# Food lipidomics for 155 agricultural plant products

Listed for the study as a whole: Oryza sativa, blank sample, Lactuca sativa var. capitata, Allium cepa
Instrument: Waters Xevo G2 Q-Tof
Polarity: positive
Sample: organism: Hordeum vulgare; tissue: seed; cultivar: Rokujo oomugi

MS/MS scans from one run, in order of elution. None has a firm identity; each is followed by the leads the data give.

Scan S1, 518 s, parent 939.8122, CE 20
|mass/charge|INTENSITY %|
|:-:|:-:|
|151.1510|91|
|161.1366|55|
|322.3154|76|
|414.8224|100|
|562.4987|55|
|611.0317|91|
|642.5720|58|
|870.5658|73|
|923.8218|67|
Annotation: Ion formula C59H107N2O6+; adduct and structure open. Another ion of the same compound would help confirm this. Some main peaks are unassigned, so the spectrum may be mixed.

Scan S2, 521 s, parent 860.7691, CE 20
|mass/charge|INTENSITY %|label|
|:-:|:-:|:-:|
|153.1278|24|C10H17O+|
|561.4863|42|C36H65O4+|
|563.5001|67|C36H67O4+|
|563.5208|31||
|564.5016|49|C35H66NO4+|
|575.4866|34||
|578.5456|15||
|587.4961|100||
|587.5184|60||
|588.5006|25||
|588.5244|17||
|589.5086|18||
|601.5142|44|C39H69O4+|
|602.5159|21||
|603.2013|36||
|603.5289|67||
|603.5582|16|C36H75O6+|
|604.5479|18|C35H74NO6+|
Annotation: Ion formula C54H102NO6+; adduct and structure open. Class: Glycerolipids.

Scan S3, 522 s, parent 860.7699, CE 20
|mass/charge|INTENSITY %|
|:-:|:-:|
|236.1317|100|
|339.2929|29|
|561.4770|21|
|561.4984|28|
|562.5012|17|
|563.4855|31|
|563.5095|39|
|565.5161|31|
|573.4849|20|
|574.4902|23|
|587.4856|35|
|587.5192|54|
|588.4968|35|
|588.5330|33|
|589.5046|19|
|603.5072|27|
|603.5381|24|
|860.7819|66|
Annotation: Tentative composition C54H102NO6+.

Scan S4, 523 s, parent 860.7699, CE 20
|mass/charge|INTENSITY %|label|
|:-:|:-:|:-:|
|243.2168|77||
|253.2508|54|C17H33O+|
|561.4785|32||
|562.4867|31|C35H64NO4+|
|563.5080|40|C36H67O4+|
|564.5032|54|C35H66NO4+|
|565.5179|67|C36H69O4+|
|573.4745|64||
|573.4945|53||
|575.5107|73||
|587.2519|50||
|587.4962|79||
|587.5300|48||
|588.5027|72|C37H66NO4+|
|601.5351|96|C36H73O6+|
|603.5352|100|C39H71O4+|
|604.5323|48|C38H70NO4+|
|860.7654|60|precursor|
Annotation: Tentative composition C54H102NO6+. Class: Glycerolipids.

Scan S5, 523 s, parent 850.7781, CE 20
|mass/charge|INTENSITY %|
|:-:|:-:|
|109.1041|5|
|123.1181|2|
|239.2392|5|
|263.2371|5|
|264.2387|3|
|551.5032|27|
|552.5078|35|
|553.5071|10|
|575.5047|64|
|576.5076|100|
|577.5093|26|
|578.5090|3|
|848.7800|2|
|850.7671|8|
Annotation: Tentative composition C53H102NO6+.

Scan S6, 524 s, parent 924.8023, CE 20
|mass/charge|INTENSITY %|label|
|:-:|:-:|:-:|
|123.1143|7||
|149.1302|6||
|261.2201|22|C18H29O+|
|597.4302|12||
|597.4892|100|C39H65O4+|
|598.4830|52|C38H64NO4+|
|599.4877|9||
|600.4814|7||
|625.4960|11||
|627.5358|78|C41H71O4+|
|628.5344|45|C40H70NO4+|
|629.5490|95|C41H73O4+|
|630.5569|44||
|907.7689|24|C59H103O6+ loss of NH3|
|908.7539|8||
|908.7857|19||
|909.7742|9||
|924.8102|74|precursor|
Annotation: Ion formula C59H106NO6+; adduct and structure open. This scan alone may not settle the call.

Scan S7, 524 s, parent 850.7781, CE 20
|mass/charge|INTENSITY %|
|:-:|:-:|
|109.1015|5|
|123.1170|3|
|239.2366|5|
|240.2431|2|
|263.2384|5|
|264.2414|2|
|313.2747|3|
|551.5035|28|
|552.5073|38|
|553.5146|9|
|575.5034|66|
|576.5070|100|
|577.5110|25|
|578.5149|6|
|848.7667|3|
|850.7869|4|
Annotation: Tentative composition C53H102NO6+.

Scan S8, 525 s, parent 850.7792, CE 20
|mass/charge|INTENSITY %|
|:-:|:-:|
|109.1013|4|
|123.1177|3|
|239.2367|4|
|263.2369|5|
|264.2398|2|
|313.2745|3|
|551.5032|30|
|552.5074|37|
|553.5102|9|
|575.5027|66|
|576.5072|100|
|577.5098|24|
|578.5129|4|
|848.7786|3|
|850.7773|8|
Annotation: Tentative composition C53H102NO6+.
